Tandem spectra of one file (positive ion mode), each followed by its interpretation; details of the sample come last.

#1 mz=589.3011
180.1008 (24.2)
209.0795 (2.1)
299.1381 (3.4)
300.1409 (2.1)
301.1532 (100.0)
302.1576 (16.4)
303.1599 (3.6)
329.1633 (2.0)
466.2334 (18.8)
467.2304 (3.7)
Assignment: Ion C33H41N4O6+, likely [M+H]+ of C33H40N4O6; structure open. Class: Tetrapyrroles and derivatives. (p = 0.93). tR 435 s.
Candidates for C33H40N4O6 [M+H]+, with the chance of each: 0.30 C=CC1=C(C)C(Cc2[nH]c(Cc3[nH]c(CC4NC(=O)C(C)=C4C=C)c(C)c3CCC(=O)O)c(CCC(=O)O)c2C)NC1=O | 0.03 C=CC1=C(C)C(Cc2[nH]c(Cc3[nH]c(CC4NC(=O)C(C=C)=C4C)c(C)c3CCC(=O)O)c(CCC(=O)O)c2C)NC1=O (in silico) | 0.67 not listed
Assigned peaks: 180.1008 C10H14NO2+ | 301.1532 C17H21N2O3+

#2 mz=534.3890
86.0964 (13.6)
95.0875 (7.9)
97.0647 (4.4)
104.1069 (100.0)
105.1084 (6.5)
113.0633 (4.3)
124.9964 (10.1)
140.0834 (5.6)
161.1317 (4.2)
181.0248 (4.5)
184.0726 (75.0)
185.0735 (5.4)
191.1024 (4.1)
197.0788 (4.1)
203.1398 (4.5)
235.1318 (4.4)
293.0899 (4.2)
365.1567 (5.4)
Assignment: Ion C28H57NO6P+, likely [M+H]+ of C28H56NO6P; structure open. Class: Glycerophospholipids. (p = 0.92). tR 431 s.
Assigned peaks: 86.0964 C5H12N+ | 97.0647 C6H9O+ | 104.1069 C5H14NO+ | 161.1317 C12H17+ | 181.0248 C5H10O5P+ | 184.0726 C5H15NO4P+ | 235.1318 C14H19O3+

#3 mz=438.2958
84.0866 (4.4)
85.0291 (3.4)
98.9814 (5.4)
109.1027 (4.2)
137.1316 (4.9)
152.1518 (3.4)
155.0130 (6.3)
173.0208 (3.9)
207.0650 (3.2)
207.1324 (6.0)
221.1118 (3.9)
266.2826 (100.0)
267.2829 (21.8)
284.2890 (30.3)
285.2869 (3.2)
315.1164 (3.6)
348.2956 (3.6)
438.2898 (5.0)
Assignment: Tentatively the lipid LPE O-16:1 (C21H44NO6P, [M+H]+). A better scan would help confirm this. (p = 0.52). tR 408 s.
Assigned peaks: 137.1316 C10H17+ | 266.2826 C18H36N+ loss of C3H9O6P

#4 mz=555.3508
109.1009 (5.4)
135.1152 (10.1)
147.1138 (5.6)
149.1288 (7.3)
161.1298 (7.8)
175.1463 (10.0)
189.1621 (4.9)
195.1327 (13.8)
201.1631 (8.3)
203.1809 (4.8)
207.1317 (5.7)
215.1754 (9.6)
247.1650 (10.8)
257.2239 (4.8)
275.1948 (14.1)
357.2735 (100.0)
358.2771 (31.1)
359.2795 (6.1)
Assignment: Ion formula probably C30H51O9+. A better scan would help confirm this. Much of the strong signal is not assigned to this ion. tR 326 s.

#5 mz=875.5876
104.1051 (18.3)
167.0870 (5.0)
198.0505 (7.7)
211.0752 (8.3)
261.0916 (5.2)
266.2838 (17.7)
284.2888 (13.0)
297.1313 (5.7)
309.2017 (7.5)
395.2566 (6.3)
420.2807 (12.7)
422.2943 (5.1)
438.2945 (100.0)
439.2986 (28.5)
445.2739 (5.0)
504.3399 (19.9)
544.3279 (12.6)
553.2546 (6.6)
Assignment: Ion formula probably C42H89N2O12P2+. This ion alone may not settle the call. (p = 0.65). tR 411 s.
Assigned peaks: 104.1051 C5H14NO+ | 198.0505 C5H13NO5P+ | 266.2838 C18H36N+ | 297.1313 C15H21O6+ | 309.2017 C13H29N2O6+ | 504.3399 C26H51NO6P+ | 553.2546 C21H47O12P2+

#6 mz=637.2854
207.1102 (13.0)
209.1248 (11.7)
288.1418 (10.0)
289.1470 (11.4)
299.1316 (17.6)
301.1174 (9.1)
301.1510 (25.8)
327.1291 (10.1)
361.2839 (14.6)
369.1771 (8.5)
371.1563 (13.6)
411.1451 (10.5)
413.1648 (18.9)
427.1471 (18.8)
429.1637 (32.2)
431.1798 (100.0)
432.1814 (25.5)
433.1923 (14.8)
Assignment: Formula candidates: C38H41N2O7+ (95% of fragment height). tR 309 s.

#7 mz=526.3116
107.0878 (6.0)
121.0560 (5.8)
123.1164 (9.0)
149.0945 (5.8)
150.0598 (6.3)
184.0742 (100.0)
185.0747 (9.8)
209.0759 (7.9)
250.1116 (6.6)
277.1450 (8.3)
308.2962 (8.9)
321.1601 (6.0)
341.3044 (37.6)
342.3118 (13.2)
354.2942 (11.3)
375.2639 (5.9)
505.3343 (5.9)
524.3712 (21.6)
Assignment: Tentatively the lipid LPS 18:0 (C24H48NO9P, [M+H]+). (p = 0.53). tR 455 s.
Assigned peaks: 123.1164 C9H15+ | 149.0945 C10H13O+ | 184.0742 C12H10NO+ | 341.3044 C21H41O3+ loss of C3H8NO6P | 375.2639 C20H40O4P+ loss of C4H9NO5

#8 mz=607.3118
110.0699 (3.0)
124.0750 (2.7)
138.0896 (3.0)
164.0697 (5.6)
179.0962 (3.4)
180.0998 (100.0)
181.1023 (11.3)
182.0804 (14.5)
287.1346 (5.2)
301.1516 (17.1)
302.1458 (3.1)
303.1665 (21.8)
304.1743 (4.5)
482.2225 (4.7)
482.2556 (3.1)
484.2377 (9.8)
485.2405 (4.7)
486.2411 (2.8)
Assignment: Ion C33H43N4O7+, likely [M+H]+ of C33H42N4O7; structure open. Class: Tetrapyrroles and derivatives. (p = 0.85). tR 286 s.
Assigned peaks: 164.0697 C9H10NO2+ | 182.0804 C9H12NO3+ | 287.1346 C11H19N4O5+ | 304.1743 C14H26NO6+ | 482.2225 C26H32N3O6+ loss of C7H11NO | 484.2377 C26H34N3O6+ loss of C7H9NO

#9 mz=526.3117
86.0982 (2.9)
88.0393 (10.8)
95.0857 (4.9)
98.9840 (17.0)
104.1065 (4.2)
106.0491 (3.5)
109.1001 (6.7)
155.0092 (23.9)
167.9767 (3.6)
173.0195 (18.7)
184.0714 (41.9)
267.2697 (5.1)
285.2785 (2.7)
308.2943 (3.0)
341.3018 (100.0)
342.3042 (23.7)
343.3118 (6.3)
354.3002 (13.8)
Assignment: Tentatively the lipid LPS 18:0 (C24H48NO9P, [M+H]+). (p = 0.56). tR 438 s.
Assigned peaks: 88.0393 C3H6NO2+ | 95.0857 C7H11+ | 98.9840 H4O4P+ | 104.1065 C5H14NO+ | 109.1001 C8H13+ | 155.0092 C3H8O5P+ | 173.0195 C3H10O6P+ | 184.0714 C5H15NO4P+ | 341.3018 C21H41O3+ loss of C3H8NO6P | 354.3002 C21H40NO3+ loss of C3H9O6P

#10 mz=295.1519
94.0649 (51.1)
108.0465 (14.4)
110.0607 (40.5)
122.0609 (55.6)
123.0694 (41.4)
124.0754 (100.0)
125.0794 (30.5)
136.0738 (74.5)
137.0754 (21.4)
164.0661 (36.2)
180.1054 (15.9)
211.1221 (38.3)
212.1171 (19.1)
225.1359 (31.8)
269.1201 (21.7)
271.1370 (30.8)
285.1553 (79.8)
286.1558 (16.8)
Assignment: Low-mass fragments fit 110.0607 C6H8NO+, 94.0649 C6H8N+. tR 270 s.

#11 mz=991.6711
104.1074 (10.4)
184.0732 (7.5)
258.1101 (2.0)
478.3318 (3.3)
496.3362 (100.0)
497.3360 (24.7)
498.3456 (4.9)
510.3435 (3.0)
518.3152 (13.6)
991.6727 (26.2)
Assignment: Ion formula probably C48H101N2O14P2+. Class: Glycerophospholipids. (p = 0.82). tR 401 s.
Assigned peaks: 104.1074 C5H14NO+ | 184.0732 C5H15NO4P+ | 991.6727 precursor

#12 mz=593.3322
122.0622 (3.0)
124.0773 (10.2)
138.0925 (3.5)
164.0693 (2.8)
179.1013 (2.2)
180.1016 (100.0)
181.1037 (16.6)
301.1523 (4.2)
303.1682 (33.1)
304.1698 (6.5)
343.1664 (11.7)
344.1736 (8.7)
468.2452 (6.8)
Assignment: [M+H]+ of C33H44N4O6; best candidate, uncertain: Urobilinogen, CCC1=C(C)C(Cc2[nH]c(Cc3[nH]c(CC4NC(=O)C(C)=C4CC)c(C)c3CCC(=O)O)c(CCC(=O)O)c2C)NC1=O. Class: Tetrapyrroles and derivatives. (p = 0.68). tR 340 s.
Candidates for C33H44N4O6 [M+H]+, with the chance of each: 0.68 Urobilinogen, CCC1=C(C)C(Cc2[nH]c(Cc3[nH]c(CC4NC(=O)C(C)=C4CC)c(C)c3CCC(=O)O)c(CCC(=O)O)c2C)NC1=O | 0.06 CCC1=C(C)C(Cc2[nH]c(Cc3[nH]c(CC4NC(=O)C(CC)=C4C)c(C)c3CCC(=O)O)c(CCC(=O)O)c2C)NC1=O | 0.26 not listed
Assigned peaks: 180.1016 C10H14NO2+ | 301.1523 C17H21N2O3+ | 303.1682 C17H23N2O3+ | 344.1736 C22H22N3O+ | 468.2452 C26H34N3O5+ loss of C7H11NO

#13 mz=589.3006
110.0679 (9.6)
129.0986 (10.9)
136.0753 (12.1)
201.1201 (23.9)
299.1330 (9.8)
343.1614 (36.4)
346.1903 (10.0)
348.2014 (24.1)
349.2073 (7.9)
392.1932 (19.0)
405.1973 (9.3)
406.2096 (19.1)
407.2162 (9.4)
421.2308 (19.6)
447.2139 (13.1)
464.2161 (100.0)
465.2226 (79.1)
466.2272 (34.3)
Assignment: Ion C33H41N4O6+, likely [M+H]+ of C33H40N4O6; structure open. (p = 0.83). tR 290 s.
Candidates for C33H40N4O6 [M+H]+, with the chance of each: 0.13 CC=C1C(=CC2=NC(=Cc3[nH]c(CC4NC(=O)C(CC)=C4C)c(C)c3CCC(=O)O)C(CCC(=O)O)=C2C)NC(=O)C1C (in silico) | 0.87 not listed
Assigned peaks: 136.0753 C8H10NO+ | 299.1330 C12H19N4O5+ | 346.1903 C22H24N3O+ | 392.1932 C23H26N3O3+ loss of C10H15NO3 | 405.1973 C21H29N2O6+ loss of C12H12N2 | 406.2096 C24H28N3O3+ loss of C9H13NO3 | 421.2308 C22H33N2O6+ loss of C11H8N2 | 447.2139 C28H31O5+ loss of C5H10N4O | 465.2226 C28H33O6+ loss of C5H8N4

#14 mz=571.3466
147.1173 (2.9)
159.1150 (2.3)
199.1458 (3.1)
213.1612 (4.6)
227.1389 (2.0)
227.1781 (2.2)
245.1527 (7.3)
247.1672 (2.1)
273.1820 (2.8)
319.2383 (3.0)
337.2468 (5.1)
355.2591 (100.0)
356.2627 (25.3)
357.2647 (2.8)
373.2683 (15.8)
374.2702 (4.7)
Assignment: Ion C30H51O10+, likely [M+H]+ of C30H50O10; structure open. Much of the strong signal is not assigned to this ion. tR 300 s.

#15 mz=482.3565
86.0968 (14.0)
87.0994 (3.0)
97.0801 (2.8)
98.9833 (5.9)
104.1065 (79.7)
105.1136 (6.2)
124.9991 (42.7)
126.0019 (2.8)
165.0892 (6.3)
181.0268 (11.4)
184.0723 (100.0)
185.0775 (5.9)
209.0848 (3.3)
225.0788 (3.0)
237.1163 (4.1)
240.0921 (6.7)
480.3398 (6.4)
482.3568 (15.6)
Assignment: Probably LPC O-16:0, C24H52NO6P, as [M+H]+. (p = 0.72). tR 417 s.
Assigned peaks: 86.0968 C5H12N+ | 98.9833 H4O4P+ | 104.1065 C5H14NO+ | 124.9991 C2H6O4P+ | 165.0892 C10H13O2+ | 184.0723 C5H15NO4P+ | 482.3568 precursor

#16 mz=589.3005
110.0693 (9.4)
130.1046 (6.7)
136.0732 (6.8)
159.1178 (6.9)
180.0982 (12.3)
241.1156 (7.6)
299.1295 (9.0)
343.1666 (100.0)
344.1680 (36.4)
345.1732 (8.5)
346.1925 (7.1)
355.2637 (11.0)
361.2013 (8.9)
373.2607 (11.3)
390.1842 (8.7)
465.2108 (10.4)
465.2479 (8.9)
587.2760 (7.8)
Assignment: Ion C33H41N4O6+, likely [M+H]+ of C33H40N4O6; structure open. A better scan would help confirm this. (p = 0.77). tR 305 s.
Assigned peaks: 241.1156 C11H17N2O4+ | 343.1666 C24H23O2+ | 355.2637 C24H35O2+ | 465.2108 C25H29N4O5+ loss of C8H12O

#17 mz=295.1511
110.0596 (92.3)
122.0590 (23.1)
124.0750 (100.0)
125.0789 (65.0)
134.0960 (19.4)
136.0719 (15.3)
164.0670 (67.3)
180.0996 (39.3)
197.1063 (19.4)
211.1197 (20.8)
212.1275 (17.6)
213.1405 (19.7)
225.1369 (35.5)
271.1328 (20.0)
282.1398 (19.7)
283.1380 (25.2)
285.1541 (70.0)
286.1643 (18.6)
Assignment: Low-mass fragments fit 134.0960 C9H12N+. tR 266 s.

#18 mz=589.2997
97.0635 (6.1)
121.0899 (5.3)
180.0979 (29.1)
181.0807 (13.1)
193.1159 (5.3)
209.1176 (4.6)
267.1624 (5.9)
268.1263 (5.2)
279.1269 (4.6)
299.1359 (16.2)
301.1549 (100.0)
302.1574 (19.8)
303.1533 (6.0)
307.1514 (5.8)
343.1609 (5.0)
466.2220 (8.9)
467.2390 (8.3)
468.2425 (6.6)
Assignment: Ion formula probably C33H41N4O6+. A better scan would help confirm this. (p = 0.72). tR 437 s.
Candidates for C33H40N4O6 [M+H]+, with the chance of each: 0.14 C=CC1=C(C)C(Cc2[nH]c(Cc3[nH]c(CC4NC(=O)C(C)=C4C=C)c(C)c3CCC(=O)O)c(CCC(=O)O)c2C)NC1=O | 0.86 not listed
Assigned peaks: 97.0635 C6H9O+ | 180.0979 C5H14N3O4+ | 181.0807 C5H13N2O5+ | 193.1159 C7H17N2O4+ | 209.1176 C12H17O3+ | 268.1263 C12H18N3O4+ | 279.1269 C9H19N4O6+ | 303.1533 C13H23N2O6+ | 466.2220 C27H32NO6+ loss of C6H9N3

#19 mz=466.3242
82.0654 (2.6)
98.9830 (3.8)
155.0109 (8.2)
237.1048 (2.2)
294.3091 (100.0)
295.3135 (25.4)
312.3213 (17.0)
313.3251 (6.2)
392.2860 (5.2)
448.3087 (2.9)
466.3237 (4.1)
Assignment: Ion formula C23H49NO6P+; adduct and structure open. A better scan would help confirm this. tR 449 s.

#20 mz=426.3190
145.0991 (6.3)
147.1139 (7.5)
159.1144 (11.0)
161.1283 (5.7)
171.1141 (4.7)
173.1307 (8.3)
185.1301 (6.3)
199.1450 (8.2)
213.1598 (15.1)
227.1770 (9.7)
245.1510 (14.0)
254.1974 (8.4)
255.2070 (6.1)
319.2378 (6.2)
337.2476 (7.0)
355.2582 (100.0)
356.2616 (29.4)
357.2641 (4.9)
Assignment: Ion formula C24H44NO5+; adduct and structure open. A better scan would help confirm this. Much of the strong signal is not assigned to this ion. tR 326 s.

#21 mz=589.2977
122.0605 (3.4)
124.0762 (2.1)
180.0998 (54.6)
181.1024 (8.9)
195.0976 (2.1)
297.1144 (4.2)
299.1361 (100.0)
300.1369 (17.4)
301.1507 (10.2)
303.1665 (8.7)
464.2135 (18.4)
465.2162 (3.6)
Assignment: [M+H]+ of C33H40N4O6; a weak lead is C=CC1=C(C)C(Cc2[nH]c(Cc3[nH]c(C=C4NC(=O)C(C)=C4CC)c(C)c3CCC(=O)O)c(CCC(=O)O)c2C)NC1=O or something close to it. Class: Tetrapyrroles and derivatives. (p = 0.51). tR 451 s.
Assigned peaks: 464.2135 C26H30N3O5+ loss of C7H11NO

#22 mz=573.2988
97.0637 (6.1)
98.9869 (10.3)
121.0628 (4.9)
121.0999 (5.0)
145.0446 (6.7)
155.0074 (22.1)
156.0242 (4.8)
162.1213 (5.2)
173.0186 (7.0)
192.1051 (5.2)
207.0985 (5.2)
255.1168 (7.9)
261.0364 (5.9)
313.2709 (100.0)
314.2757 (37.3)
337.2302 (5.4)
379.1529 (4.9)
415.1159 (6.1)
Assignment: Tentatively the lipid LPI 16:0 (C25H49O12P, [M+H]+). A better scan would help confirm this. (p = 0.68). tR 389 s.
Assigned peaks: 97.0637 C6H9O+ | 121.0999 C9H13+ | 255.1168 C20H15+ | 313.2709 C19H37O3+

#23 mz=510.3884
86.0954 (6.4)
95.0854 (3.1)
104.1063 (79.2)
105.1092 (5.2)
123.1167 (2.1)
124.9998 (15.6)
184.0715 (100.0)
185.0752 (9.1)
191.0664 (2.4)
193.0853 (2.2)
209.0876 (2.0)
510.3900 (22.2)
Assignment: Probably LPC O-18:0, C26H56NO6P, as [M+H]+. (p = 0.76). tR 453 s.
Assigned peaks: 86.0954 C5H12N+ | 104.1063 C5H14NO+ | 124.9998 C2H6O4P+ | 184.0715 C5H15NO4P+ | 510.3900 precursor

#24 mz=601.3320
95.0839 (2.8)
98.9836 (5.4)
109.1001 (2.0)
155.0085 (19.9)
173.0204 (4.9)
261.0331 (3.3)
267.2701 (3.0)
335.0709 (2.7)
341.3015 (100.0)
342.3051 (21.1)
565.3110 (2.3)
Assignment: Probably LPI 18:0, C27H53O12P, as [M+H]+. (p = 0.78). tR 430 s.
Assigned peaks: 98.9836 H4O4P+ | 155.0085 C3H8O5P+ | 173.0204 C3H10O6P+ | 341.3015 C21H41O3+

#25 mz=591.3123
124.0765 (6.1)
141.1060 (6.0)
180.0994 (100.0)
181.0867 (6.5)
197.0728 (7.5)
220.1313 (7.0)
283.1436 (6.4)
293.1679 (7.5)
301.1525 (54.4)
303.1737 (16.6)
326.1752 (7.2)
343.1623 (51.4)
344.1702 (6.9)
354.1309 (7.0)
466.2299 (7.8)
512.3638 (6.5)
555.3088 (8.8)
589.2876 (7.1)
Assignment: Ion formula probably C33H43N4O6+. Class: Tetrapyrroles and derivatives. (p = 0.77). tR 350 s.
Assigned peaks: 220.1313 C13H18NO2+ | 283.1436 C17H19N2O2+ | 293.1679 C12H25N2O6+ | 301.1525 C17H21N2O3+ | 303.1737 C22H23O+ | 326.1752 C20H24NO3+ | 354.1309 C20H20NO5+ | 466.2299 C26H32N3O5+ loss of C7H11NO

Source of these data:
Organisms in the study include: Homo sapiens, Bacteria
Acquired on: Orbitrap Fusion
Study design: Fecal samples from patients with ulcerative colitis of varying endoscopic severity were profiled by metabolomics and TMT metaproteomics. The design compares severity groups (UC 1 to 5) based on clinical endoscopic scores.
Preparation in this study: Fecal samples; TMT MS3 quantitative proteomics on Orbitrap Fusion; metabolomics by LC-MS/MS on Bruker Maxis qTOF.
Title: UC Severity Multiomics MSV000082094
Tags: Ulcerative Colitis, Metaproteomics, Quantitative Proteomics
Accession: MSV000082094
